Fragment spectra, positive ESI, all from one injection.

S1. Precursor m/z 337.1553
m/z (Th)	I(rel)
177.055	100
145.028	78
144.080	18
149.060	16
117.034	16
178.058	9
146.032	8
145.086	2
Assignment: [M+H]+ of C20H20N2O3, probably COc1cc(C=CC(=O)NCCc2c[nH]c3ccccc23)ccc1O. Confidence 0.75. Observed at 313 s.
Assigned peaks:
117.034 C8H5O+
144.080 C10H10N+
145.028 C9H5O2+
149.060 C9H9O2+
177.055 C10H9O3+ feruloyl acylium
Candidates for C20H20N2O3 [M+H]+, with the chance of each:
COc1cc(C=CC(=O)NCCc2c[nH]c3ccccc23)ccc1O: 0.75
not listed: 0.25

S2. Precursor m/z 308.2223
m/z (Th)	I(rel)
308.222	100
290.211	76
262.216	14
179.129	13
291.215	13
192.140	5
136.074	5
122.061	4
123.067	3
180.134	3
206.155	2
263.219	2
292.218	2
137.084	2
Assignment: C18H30NO3+; most likely C18H29NO3 as [M+H]+. No structure assigned. This scan alone may not settle the call. Confidence 0.92. Observed at 283 s.
Assigned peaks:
122.061 C7H8NO+
192.140 C12H18NO+
262.216 C17H28NO+ (CH2O2 lost)
290.211 C18H28NO2+ (H2O lost)
308.222 C18H30NO3+ (precursor)
Candidates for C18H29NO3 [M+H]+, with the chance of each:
CCCCCc1nc(CCCCCCCC(=O)O)ccc1O (in silico): 0.06
1-hydroxy-12-(5-hydroxy-6-methylpyridin-2-yl)dodecan-6-one, Cc1nc(CCCCCCC(=O)CCCCCO)ccc1O: 0.04
not listed: 0.90

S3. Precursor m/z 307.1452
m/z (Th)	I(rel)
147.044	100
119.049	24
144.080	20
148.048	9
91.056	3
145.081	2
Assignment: [M+H]+ of C19H18N2O2; best candidate, uncertain: O=C(C=Cc1ccc(O)cc1)NCCc1c[nH]c2ccccc12. Confidence 0.57. Observed at 308 s.
Assigned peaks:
119.049 C8H7O+
144.080 C10H10N+
147.044 C9H7O2+
Candidates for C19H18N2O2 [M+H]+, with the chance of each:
O=C(C=Cc1ccc(O)cc1)NCCc1c[nH]c2ccccc12: 0.57
O=C(C=Cc1ccc(O)cc1)NCCc1cc2ccccc2[nH]1: 0.03
not listed: 0.40

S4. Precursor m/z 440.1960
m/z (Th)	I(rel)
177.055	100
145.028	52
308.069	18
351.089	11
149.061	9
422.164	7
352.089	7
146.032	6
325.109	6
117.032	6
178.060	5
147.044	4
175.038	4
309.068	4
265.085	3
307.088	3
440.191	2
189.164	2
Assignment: Not annotated. Observed at 315 s.

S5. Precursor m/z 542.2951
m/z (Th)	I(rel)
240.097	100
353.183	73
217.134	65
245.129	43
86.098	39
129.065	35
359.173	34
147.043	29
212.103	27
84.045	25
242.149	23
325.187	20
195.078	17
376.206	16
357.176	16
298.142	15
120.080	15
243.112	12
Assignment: Fragments with one fitting formula: 120.080 C8H10N+, 84.045 C4H6NO+. Often a marker: 84.045 (glutamate or glutamine fragment); isomers are possible. Observed at 289 s.

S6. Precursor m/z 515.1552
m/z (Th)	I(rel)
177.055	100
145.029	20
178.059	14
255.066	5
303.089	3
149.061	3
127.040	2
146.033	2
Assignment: C26H27O11+; most likely C26H26O11 as [M+H]+. No structure assigned. Class: Cinnamic acids and derivatives. Confidence 0.71. Observed at 305 s.
Assigned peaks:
145.029 C9H5O2+
177.055 C10H9O3+
255.066 C15H11O4+
Candidates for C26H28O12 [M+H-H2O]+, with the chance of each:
COc1cc(C=CC(=O)OC2C(O)C(O)C(O)C(OC(=O)C=Cc3ccc(O)c(OC)c3)C2O)ccc1O: 0.09
COc1cc(C=CC(=O)OC2C(O)C(O)C(OC(=O)C=Cc3ccc(O)c(OC)c3)C(O)C2O)ccc1O: 0.06
not listed: 0.85

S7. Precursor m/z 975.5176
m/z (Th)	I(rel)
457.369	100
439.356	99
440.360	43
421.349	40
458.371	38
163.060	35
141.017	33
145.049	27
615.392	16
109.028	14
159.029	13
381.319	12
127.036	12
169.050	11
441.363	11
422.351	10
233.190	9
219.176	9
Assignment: C48H79O20+; most likely C48H78O20 as [M+H]+. No structure assigned. This scan alone may not settle the call. Confidence 0.80. Observed at 323 s.
Assigned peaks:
145.049 C6H9O4+
159.029 C6H7O5+
163.060 C6H11O5+
169.050 C8H9O4+
233.190 C16H25O+
421.349 C30H45O+
439.356 C30H47O2+
457.369 C30H49O3+
615.392 C36H55O8+

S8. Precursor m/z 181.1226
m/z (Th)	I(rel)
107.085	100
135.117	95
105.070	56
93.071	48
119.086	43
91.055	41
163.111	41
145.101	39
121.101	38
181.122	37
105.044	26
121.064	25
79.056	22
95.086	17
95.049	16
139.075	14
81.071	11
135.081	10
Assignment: [M+H]+ of C11H16O2, probably Dihydroactinidiolide, CC1(C)CCCC2(C)OC(=O)C=C12. Class: Benzofurans. Confidence 0.80. Observed at 310 s.
Assigned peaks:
91.055 C7H7+ (C4H10O2 lost)
93.071 C7H9+ (C4H8O2 lost)
95.049 C6H7O+ (C5H10O lost)
95.086 C7H11+ (C4H6O2 lost)
105.070 C8H9+ (C3H8O2 lost)
107.085 C8H11+ (C3H6O2 lost)
119.086 C9H11+ (C2H6O2 lost)
121.101 C9H13+ (C2H4O2 lost)
135.081 C9H11O+ (C2H6O lost)
135.117 C10H15+ (CH2O2 lost)
139.075 C8H11O2+ (C3H6 lost)
145.101 C11H13+ (2 H2O lost)
181.122 C11H17O2+ (precursor)
Candidates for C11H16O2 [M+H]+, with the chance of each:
Dihydroactinidiolide, CC1(C)CCCC2(C)OC(=O)C=C12: 0.80
not listed: 0.20

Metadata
Source given for the study: food metagenome
Instrument: maXis
Material: food
Method: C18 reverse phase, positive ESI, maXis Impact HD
Extract: ethanol-water
Study: GFOP - Food - Plate1-26;28
